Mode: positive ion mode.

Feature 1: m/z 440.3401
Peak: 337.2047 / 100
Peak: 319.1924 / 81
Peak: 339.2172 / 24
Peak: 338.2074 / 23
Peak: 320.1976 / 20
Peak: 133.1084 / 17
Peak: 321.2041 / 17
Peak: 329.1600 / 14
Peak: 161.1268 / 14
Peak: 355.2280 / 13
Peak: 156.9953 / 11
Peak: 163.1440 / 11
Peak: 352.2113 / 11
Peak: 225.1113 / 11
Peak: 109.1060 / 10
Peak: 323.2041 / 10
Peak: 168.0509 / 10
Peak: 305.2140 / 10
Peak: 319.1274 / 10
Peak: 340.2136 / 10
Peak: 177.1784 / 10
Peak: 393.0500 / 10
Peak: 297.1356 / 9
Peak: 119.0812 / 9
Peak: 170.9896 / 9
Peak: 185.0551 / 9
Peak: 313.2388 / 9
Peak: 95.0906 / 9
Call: Unknown. It comes off at 11.0 min.

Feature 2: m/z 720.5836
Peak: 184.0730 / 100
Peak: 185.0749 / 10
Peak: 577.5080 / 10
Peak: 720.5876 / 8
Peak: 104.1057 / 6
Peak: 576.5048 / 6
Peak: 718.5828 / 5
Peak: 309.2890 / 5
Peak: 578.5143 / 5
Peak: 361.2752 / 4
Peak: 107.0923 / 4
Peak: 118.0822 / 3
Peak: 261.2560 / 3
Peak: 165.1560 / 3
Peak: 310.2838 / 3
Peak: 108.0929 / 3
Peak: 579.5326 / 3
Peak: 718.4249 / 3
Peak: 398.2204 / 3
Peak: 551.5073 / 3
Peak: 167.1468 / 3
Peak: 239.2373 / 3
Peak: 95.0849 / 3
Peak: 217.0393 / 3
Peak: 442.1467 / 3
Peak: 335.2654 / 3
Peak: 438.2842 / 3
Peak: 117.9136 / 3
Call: Probably PC O-32:0, C40H82NO7P, as [M+H]+. It comes off at 14.2 min.
Fragment ions: 104.1057: C5H14NO+

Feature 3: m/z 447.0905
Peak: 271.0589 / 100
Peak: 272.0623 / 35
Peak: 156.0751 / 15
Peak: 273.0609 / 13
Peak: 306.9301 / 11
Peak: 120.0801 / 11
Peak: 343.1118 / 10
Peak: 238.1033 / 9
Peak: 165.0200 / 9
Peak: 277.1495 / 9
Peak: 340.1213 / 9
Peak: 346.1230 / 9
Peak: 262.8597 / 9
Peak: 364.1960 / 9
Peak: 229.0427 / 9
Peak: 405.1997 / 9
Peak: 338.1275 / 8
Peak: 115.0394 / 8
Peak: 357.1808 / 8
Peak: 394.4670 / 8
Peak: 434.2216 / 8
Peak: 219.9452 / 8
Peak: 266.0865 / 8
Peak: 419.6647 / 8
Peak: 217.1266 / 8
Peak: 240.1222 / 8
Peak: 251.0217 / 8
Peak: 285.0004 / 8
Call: Losses from the precursor: C6H8O6 to 271.0589. Low-mass fragments fit 120.0801 C8H10N+, 115.0394 C5H7O3+. It comes off at 4.0 min.

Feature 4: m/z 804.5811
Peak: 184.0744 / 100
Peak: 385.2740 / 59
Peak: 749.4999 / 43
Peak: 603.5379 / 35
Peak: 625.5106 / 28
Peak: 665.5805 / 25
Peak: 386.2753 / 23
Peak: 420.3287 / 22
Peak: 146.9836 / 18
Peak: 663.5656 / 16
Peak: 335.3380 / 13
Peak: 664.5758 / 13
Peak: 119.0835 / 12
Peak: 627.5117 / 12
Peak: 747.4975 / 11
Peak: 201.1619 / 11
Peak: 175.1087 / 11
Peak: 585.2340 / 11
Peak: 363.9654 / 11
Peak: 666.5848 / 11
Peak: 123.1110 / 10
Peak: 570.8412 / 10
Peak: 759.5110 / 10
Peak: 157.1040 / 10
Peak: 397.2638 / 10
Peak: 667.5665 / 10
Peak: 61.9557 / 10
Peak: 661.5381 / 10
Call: Unknown. It comes off at 14.3 min.

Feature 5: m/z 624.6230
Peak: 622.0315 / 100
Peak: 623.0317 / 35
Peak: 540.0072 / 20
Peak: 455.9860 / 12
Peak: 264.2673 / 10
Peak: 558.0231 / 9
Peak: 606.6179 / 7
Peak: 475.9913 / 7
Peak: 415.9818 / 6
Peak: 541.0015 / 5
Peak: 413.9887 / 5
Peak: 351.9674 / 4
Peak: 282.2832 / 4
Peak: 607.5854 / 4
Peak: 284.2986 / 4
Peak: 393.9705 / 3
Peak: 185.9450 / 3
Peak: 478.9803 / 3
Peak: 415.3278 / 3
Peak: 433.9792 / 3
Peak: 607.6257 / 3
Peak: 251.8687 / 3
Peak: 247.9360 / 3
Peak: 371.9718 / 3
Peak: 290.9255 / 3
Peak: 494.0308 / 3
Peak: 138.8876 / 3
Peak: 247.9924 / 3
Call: Tentative composition C40H82NO3+. Some main peaks are unassigned, so the spectrum may be mixed. It comes off at 15.1 min.

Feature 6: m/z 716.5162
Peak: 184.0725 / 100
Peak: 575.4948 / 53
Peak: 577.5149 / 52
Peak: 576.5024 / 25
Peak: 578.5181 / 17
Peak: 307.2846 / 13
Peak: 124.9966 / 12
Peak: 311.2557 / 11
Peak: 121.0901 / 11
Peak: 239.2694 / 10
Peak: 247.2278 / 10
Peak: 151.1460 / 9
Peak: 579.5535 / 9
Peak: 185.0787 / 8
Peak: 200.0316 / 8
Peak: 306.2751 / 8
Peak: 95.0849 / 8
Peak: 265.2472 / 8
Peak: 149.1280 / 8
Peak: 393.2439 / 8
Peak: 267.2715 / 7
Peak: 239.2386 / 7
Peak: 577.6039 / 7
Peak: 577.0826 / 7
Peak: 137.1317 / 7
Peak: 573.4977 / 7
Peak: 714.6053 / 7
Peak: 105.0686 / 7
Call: Tentative composition C39H75NO8P+. It comes off at 14.1 min.
Fragment ions: 95.0849: C7H11+; 105.0686: C8H9+; 137.1317: C10H17+; 200.0316: C4H11NO6P+; 311.2557: C19H35O3+; 573.4977: C34H70O4P+; 577.5149: C37H69O4+

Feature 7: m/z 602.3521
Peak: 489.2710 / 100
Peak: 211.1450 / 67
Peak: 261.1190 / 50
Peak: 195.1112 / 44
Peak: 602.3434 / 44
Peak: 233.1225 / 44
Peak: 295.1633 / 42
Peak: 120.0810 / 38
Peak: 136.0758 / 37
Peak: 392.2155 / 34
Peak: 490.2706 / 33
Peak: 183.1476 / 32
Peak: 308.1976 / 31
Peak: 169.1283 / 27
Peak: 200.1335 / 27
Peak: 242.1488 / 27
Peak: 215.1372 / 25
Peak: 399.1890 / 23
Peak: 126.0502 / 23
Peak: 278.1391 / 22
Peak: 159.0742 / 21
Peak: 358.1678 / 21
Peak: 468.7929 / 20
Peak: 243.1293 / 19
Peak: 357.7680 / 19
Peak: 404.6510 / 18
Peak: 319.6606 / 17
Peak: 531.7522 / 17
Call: Tentative composition C31H48N5O7+. It comes off at 4.5 min.
Fragment ions: 120.0810: C8H10N+; 136.0758: C8H10NO+; 183.1476: C10H19N2O+; 195.1112: C10H15N2O2+; 215.1372: C10H19N2O3+; 233.1225: C8H17N4O4+; 242.1488: C11H20N3O3+; 243.1293: C6H19N4O6+; 261.1190: C9H17N4O5+; 295.1633: C15H23N2O4+; 392.2155: C20H30N3O5+; 399.1890: C22H27N2O5+; 490.2706: C29H36N3O4+

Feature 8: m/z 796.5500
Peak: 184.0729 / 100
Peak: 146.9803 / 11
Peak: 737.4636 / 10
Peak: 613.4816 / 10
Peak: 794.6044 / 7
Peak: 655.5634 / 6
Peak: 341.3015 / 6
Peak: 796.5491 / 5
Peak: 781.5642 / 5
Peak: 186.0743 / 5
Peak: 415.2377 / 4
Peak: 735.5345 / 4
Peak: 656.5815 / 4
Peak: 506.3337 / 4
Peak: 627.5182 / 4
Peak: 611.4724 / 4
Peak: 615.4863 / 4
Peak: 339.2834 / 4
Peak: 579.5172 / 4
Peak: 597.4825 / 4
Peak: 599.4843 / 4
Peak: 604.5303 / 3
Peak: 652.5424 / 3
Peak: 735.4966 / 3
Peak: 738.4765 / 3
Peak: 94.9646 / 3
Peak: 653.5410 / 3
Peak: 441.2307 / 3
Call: Tentatively the lipid PC 36:5;O (C44H78NO9P, [M+H]+). This scan alone may not settle the call. It comes off at 12.0 min.
Fragment ions: 186.0743: C8H12NO4+; 341.3015: C21H41O3+; 655.5634: C43H75O4+; 796.5491: C44H79NO9P+ precursor

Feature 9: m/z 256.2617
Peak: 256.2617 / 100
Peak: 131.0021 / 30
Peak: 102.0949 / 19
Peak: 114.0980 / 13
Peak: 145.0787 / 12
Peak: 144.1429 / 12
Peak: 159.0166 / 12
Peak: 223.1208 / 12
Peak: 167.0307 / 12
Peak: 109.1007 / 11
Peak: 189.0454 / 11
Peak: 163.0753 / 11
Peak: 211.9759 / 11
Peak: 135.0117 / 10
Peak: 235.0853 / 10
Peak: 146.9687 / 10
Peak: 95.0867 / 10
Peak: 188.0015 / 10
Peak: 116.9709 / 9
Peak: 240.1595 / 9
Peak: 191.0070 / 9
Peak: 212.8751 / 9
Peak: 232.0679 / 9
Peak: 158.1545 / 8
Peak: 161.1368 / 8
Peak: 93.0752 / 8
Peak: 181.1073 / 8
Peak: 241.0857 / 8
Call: No annotation. It comes off at 10.3 min.

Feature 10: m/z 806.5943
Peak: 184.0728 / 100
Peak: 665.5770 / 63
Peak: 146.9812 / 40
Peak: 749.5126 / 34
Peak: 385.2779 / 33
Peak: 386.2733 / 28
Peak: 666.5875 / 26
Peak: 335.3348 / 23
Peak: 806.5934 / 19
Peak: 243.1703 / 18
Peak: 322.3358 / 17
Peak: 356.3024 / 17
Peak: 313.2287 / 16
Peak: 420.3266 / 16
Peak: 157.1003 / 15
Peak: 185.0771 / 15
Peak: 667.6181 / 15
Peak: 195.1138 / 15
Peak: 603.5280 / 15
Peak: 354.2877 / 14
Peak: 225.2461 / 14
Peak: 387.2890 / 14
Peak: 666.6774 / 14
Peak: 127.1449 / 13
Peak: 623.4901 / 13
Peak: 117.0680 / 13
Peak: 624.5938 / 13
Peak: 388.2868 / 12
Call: Losses from the precursor: C2H8NO4P to 665.5770. Low-mass fragments fit 157.1003 C12H13+. It comes off at 14.5 min.

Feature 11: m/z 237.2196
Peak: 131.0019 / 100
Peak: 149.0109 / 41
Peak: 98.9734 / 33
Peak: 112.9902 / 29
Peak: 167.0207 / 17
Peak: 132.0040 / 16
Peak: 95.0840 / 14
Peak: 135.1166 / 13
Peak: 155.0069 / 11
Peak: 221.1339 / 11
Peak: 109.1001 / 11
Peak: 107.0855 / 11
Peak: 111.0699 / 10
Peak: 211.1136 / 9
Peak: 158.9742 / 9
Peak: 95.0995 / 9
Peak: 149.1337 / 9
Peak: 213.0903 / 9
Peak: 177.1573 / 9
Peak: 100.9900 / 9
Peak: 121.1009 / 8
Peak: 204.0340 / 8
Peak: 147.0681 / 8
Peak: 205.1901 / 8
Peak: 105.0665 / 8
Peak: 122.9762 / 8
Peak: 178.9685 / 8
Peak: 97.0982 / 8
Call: Low-mass fragments fit 135.1166 C10H15+, 121.1009 C9H13+, 109.1001 C8H13+, 107.0855 C8H11+. It comes off at 10.7 min.

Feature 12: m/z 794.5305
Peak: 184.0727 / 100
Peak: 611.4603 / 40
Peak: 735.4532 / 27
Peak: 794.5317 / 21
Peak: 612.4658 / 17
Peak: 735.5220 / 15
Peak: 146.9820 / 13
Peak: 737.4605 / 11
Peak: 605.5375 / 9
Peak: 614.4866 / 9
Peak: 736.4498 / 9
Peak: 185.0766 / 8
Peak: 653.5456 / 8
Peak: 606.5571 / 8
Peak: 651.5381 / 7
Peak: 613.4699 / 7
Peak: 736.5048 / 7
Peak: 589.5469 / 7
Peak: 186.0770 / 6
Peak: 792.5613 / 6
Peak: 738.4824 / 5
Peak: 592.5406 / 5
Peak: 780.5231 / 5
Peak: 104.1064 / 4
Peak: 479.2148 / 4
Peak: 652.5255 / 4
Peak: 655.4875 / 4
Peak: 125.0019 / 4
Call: Tentative composition C42H78NNaO9P+. This scan alone may not settle the call. It comes off at 12.1 min.
Fragment ions: 104.1064: C5H14NO+; 146.9820: C2H5NaO4P+; 479.2148: C23H37NaO7P+; 606.5571: C40H73NNaO+; 735.4532: C39H69NaO9P+ (C3H9N lost); 736.4498: C38H68NNaO9P+ (C4H10 lost); 737.4605: C38H69NNaO9P+•; 794.5317: C42H78NNaO9P+ precursor

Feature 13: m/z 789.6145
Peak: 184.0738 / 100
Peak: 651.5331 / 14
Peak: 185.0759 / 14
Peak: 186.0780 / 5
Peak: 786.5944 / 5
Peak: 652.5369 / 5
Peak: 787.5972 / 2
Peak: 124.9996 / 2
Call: Probably PC 36:1, C44H86NO8P, as [M+H]+. What was isolated is the M+1 isotope of that ion. It comes off at 13.5 min.

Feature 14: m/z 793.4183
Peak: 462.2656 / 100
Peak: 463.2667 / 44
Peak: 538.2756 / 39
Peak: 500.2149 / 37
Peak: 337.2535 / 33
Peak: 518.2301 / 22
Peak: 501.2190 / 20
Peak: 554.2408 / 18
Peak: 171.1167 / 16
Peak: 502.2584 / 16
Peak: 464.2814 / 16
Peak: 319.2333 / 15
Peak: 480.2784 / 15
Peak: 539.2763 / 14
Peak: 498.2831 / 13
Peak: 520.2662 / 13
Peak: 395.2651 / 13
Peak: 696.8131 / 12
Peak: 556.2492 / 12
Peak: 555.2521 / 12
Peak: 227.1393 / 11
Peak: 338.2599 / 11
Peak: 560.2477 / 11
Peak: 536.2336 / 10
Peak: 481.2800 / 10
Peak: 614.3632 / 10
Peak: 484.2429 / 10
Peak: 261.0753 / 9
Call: Low-mass fragments fit 171.1167 C13H15+. It comes off at 5.8 min.

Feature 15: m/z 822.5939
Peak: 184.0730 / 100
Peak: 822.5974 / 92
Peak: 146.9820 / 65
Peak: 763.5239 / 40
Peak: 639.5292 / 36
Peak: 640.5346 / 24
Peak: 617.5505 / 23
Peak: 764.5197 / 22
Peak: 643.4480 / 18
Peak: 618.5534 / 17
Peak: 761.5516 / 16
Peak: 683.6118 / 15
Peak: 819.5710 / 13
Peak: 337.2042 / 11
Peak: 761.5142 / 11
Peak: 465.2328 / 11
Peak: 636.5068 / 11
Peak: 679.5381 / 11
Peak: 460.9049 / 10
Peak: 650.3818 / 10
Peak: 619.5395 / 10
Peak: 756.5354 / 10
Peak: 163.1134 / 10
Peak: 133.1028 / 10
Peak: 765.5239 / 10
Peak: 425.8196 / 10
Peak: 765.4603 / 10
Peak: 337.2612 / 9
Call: Tentative composition C45H86NNaO8P+. This scan alone may not settle the call. It comes off at 11.3 min.
Fragment ions: 146.9820: C2H5NaO4P+; 465.2328: C23H39NaO6P+; 640.5346: C36H76NNaO4P+; 763.5239: C42H77NaO8P+ (C3H9N lost); 764.5197: C41H76NNaO8P+ (C4H10 lost); 822.5974: C45H86NNaO8P+ precursor

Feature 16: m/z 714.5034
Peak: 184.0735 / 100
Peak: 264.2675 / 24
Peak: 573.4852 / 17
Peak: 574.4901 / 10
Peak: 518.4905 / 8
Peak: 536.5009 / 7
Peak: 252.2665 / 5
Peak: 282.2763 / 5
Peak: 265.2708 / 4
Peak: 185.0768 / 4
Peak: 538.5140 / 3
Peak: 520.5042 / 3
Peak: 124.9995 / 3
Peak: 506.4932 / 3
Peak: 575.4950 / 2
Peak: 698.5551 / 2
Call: The ion is C39H73NO8P+. This scan alone may not settle the call. It comes off at 12.9 min.
Fragment ions: 252.2665: C17H34N+; 264.2675: C18H34N+; 282.2763: C18H36NO+; 518.4905: C34H64NO2+; 536.5009: C34H66NO3+; 573.4852: C37H65O4+; 574.4901: C33H69NO4P+

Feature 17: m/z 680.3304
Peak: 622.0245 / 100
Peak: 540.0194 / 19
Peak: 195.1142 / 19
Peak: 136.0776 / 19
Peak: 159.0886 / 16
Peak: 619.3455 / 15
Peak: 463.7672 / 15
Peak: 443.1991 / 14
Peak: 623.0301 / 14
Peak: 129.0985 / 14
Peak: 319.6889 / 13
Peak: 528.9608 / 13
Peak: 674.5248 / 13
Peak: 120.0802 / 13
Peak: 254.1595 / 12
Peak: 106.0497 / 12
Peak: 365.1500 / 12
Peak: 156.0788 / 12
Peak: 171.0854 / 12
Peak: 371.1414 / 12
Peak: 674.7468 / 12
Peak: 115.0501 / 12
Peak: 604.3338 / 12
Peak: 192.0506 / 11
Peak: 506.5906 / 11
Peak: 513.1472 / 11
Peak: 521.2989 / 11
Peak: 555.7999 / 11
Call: Low-mass fragments fit 120.0802 C8H10N+, 106.0497 C3H8NO3+. It comes off at 4.2 min.

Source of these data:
Species: Mus musculus
Acquired on: maXis
Preparation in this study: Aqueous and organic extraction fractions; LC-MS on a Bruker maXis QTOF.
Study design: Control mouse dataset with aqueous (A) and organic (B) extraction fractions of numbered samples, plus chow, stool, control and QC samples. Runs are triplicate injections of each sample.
Sample metadata: extract: aqueous
Study: Mouse dataset
